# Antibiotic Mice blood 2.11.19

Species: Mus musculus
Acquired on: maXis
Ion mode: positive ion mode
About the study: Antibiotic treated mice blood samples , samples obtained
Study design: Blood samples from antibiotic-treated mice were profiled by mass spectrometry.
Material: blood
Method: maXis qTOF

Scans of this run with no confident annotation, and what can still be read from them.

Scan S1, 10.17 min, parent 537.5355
strong (>30%): 282.278 [C18H36NO+]
medium (5-30%): 283.282 299.303 [C18H39N2O+] 281.295 [C18H37N2+] 254.257 300.311
weak (<5%): 211.102 284.269
ID: [M+H]+ of C34H68N2O2; a weak lead is N-[2-(hexadecanoylamino)ethyl]hexadecanamide, CCCCCCCCCCCCCCCC(=O)NCCNC(=O)CCCCCCCCCCCCCCC or something close to it. Likely class: Fatty Acyls.
Ranked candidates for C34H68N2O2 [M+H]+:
N-[2-(hexadecanoylamino)ethyl]hexadecanamide, CCCCCCCCCCCCCCCC(=O)NCCNC(=O)CCCCCCCCCCCCCCC (0.68)
none of these (0.32)

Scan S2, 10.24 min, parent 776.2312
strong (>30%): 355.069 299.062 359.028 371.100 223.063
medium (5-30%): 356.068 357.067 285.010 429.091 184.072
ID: Reads as siloxane background ion.

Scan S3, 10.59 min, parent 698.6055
strong (>30%): 264.267 [C18H34N+] 369.351 [C27H45+]
medium (5-30%): 161.132 [C12H17+] 265.272 370.353 147.117 [C11H15+] 282.281 252.269 [C17H34N+] 243.211 [C18H27+] 520.509 [C34H66NO2+]
ID: Ion formula probably C45H80NO4+. A better scan would help confirm this.

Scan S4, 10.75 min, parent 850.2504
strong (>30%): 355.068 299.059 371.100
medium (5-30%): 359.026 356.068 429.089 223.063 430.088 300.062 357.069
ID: Reads as siloxane background ion.

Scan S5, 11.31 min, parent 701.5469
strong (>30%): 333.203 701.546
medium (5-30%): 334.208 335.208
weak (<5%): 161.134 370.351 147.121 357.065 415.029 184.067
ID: Tentatively the lipid CE 18:3;O2 (C45H74O4, [M+Na]+). Another ion of the same compound would help confirm this.

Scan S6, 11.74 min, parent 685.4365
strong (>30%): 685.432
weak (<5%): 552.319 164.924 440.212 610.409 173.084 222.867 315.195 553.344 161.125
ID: The ion is C42H63NaO4P+. Another ion of the same compound would help confirm this.

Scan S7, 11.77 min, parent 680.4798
strong (>30%): 495.263 [C30H40O4P+] 551.326 [C34H48O4P+] 607.387 [C38H56O4P+] 552.339 496.264
medium (5-30%): 608.399 439.198 663.464 664.461 553.325
ID: Likely Tris(2,4-di-tert-butylphenyl)phosphate, CC(C)(C)c1ccc(OP(=O)(Oc2ccc(C(C)(C)C)cc2C(C)(C)C)Oc2ccc(C(C)(C)C)cc2C(C)(C)C)c(C(C)(C)C)c1 (C42H63O4P, [M+NH4]+). Likely class: Organic phosphoric acids and derivatives.
Ranked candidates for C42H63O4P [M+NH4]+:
Tris(2,4-di-tert-butylphenyl)phosphate, CC(C)(C)c1ccc(OP(=O)(Oc2ccc(C(C)(C)C)cc2C(C)(C)C)Oc2ccc(C(C)(C)C)cc2C(C)(C)C)c(C(C)(C)C)c1 (0.78)
none of these (0.22)

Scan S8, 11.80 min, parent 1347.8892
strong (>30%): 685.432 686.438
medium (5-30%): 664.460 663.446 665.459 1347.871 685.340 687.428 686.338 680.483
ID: Ion formula probably C84H126NaO8P2+. Another ion of the same compound would help confirm this. Much of the strong signal is not assigned to this ion.

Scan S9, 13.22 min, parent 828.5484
strong (>30%): 184.073 828.545 [C46H80NNaO8P+ precursor]
medium (5-30%): 645.490 [C43H65O4+] 769.479 [C43H71NaO8P+] 146.981 [C2H5NaO4P+] 647.503 646.484 770.477 [C42H70NNaO8P+] 185.076 86.097 [C5H12N+]
ID: Ion formula probably C46H80NNaO8P+. Likely class: Glycerophospholipids.

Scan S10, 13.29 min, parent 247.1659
strong (>30%): 124.087 [C6H10N3+]
medium (5-30%): 107.060 [C6H7N2+] 148.087 [C8H10N3+] 125.091
weak (<5%): 165.111 149.092 92.043 189.109 166.118 108.068
ID: Ion formula probably C12H19N6+.

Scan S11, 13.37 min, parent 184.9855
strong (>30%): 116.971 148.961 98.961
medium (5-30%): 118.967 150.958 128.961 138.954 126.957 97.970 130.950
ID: Reads as inorganic or metal-containing ion.
